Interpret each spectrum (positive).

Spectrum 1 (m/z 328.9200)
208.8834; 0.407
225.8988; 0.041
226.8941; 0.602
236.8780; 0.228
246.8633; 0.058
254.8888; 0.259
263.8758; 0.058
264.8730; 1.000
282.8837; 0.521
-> Reads as inorganic or metal-containing ion. Retention 12.0 min.

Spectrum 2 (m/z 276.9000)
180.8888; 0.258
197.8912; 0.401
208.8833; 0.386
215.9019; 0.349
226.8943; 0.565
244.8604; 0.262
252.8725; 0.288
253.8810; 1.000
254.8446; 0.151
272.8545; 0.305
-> Reads as inorganic or metal-containing ion. Retention 12.0 min.

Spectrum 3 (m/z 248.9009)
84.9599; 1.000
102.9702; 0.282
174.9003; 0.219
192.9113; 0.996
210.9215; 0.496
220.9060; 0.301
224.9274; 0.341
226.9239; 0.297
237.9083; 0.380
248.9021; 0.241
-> Reads as inorganic or metal-containing ion. Retention 12.0 min.

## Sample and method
Organism: Mus musculus
MS platform: Q Exactive
Run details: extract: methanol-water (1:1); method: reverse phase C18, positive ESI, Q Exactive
Project: ABX 3D Mouse Plates 1-16
MassIVE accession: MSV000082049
